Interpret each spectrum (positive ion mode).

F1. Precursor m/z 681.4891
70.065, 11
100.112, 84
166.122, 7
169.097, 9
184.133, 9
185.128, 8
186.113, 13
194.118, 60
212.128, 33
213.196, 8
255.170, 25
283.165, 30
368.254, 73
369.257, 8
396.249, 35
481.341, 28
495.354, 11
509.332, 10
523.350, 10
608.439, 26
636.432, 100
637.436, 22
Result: Ion formula probably C34H69N2O11+. Another ion of the same compound would help confirm this. Estimated probability 0.69. RT 371 s.
Peaks: 636.432 = C32H62NO11+ (C2H7N lost) | 608.439 = C34H60N2O7+• | 509.332 = C25H49O10+ | 495.354 = C25H51O9+ | 283.165 = C14H23N2O4+ | 255.170 = C13H23N2O3+ | 213.196 = C12H25N2O+ | 212.128 = C11H18NO3+ | 194.118 = C11H16NO2+ | 186.113 = C9H16NO3+ | 185.128 = C9H17N2O2+ | 184.133 = C10H18NO2+ | 169.097 = C8H13N2O2+ | 166.122 = C10H16NO+ | 100.112 = C6H14N+ | 70.065 = C4H8N+

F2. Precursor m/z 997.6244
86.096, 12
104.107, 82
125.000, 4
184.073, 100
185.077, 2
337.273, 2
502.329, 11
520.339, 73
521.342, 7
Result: Fragments with one fitting formula: 104.107 C5H14NO+, 86.096 C5H12N+. No formula scored well. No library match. RT 373 s.

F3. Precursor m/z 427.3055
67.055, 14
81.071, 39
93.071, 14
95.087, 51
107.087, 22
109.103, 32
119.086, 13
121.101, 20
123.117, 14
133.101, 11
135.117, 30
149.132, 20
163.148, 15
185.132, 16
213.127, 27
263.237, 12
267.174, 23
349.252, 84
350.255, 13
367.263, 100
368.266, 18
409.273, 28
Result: Ion formula probably C24H43O6+. This scan alone may not settle the call. RT 371 s.

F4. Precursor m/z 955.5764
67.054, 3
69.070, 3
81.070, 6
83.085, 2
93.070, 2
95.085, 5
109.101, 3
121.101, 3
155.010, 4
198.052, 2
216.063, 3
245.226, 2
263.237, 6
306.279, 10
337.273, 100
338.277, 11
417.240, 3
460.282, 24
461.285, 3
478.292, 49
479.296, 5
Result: Ion formula probably C46H89N2O14P2+. Likely class: Glycerophospholipids. Estimated probability 0.82. RT 372 s.
Peaks: 478.292 = C23H45NO7P+ | 460.282 = C23H43NO6P+ | 337.273 = C21H37O3+ | 306.279 = C20H36NO+ | 263.237 = C18H31O+ | 155.010 = C3H8O5P+ | 95.085 = C7H11+ | 81.070 = C6H9+

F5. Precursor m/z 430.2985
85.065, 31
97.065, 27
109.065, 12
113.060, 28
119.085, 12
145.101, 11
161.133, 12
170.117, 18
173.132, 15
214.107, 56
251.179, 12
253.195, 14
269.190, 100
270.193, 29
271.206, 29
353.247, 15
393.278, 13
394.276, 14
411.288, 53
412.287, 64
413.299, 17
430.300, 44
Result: Ranked ion formulas (unconfirmed): C23H44NO4S+ (54% of fragment height). If right, neutral C23H43NO4S, [M+H]+. Assuming C23H44NO4S+: fragment formulas: 412.287 C23H42NO3S+, 394.276 C23H40NO2S+, 214.107 C10H16NO4+, 173.132 C13H17+, 170.117 C9H16NO2+, 161.133 C12H17+, 145.101 C11H13+, 119.085 C9H11+, 113.060 C6H9O2+, 109.065 C7H9O+, 97.065 C6H9O+, 85.065 C5H9O+. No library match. RT 368 s.

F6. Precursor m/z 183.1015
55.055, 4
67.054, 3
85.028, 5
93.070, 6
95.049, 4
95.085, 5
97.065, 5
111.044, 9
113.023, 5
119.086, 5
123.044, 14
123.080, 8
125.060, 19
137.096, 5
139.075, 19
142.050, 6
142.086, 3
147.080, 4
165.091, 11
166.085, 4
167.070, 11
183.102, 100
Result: Neutral losses: H2O to 165.091, CH2O2 to 137.096, C2H4O2 to 123.080, CH2O2 + H2O to 119.086. Fragments with one fitting formula: 142.086 C7H12NO2+, 137.096 C9H13O+, 125.060 C7H9O2+, 123.080 C8H11O+, 123.044 C7H7O2+, 119.086 C9H11+, 113.023 C5H5O3+, 111.044 C6H7O2+, 97.065 C6H9O+, 95.085 C7H11+, 95.049 C6H7O+, 93.070 C7H9+, 85.028 C4H5O2+, 67.054 C5H7+, 55.055 C4H7+. No formula scored well. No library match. RT 369 s.

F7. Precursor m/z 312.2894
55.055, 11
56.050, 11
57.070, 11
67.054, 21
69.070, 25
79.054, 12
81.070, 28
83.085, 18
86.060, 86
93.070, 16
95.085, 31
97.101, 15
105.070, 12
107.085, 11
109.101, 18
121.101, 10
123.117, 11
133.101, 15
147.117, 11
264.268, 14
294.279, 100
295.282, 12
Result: A weak lead: SPB 19:2;O2, C19H37NO2, [M+H]+. Estimated probability 0.88. RT 367 s.
Peaks: 294.279 = C19H36NO+ (H2O lost) | 264.268 = C18H34N+ (CH4O2 lost) | 147.117 = C11H15+ | 133.101 = C10H13+ | 123.117 = C9H15+ | 121.101 = C9H13+ | 109.101 = C8H13+ | 107.085 = C8H11+ | 105.070 = C8H9+ | 97.101 = C7H13+ | 95.085 = C7H11+ | 93.070 = C7H9+ | 86.060 = C4H8NO+ | 83.085 = C6H11+ | 81.070 = C6H9+ | 79.054 = C6H7+ | 69.070 = C5H9+ | 67.054 = C5H7+ | 57.070 = C4H9+ | 56.050 = C3H6N+ | 55.055 = C4H7+

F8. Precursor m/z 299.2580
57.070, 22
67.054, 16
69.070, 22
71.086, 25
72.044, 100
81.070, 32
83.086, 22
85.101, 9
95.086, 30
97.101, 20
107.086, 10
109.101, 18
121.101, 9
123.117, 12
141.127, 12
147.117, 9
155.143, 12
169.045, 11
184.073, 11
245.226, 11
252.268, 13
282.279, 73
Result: C18H35O3+; most likely C18H34O3 as [M+H]+. No structure assigned. Estimated probability 0.74. RT 373 s.
Peaks: 245.226 = C18H29+ (3 H2O lost) | 155.143 = C10H19O+ | 147.117 = C11H15+ | 141.127 = C9H17O+ | 123.117 = C9H15+ | 121.101 = C9H13+ | 109.101 = C8H13+ | 107.086 = C8H11+ | 97.101 = C7H13+ | 95.086 = C7H11+ | 85.101 = C6H13+ | 83.086 = C6H11+ | 81.070 = C6H9+ | 71.086 = C5H11+ | 69.070 = C5H9+ | 67.054 = C5H7+ | 57.070 = C4H9+
Candidates for C18H34O3 [M+H]+, with the chance of each: 8% FA 18:1+1O, CCCCCCCCC1OC1CCCCCCCC(=O)O | 92% something else

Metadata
Sample origin: Alternaria
MS platform: Q Exactive
Material: fungal culture extract
Extract: ethyl acetate
Time: 3 weeks
Method: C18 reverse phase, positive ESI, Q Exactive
Dataset: Chemical and Genetic Fungal Diversity
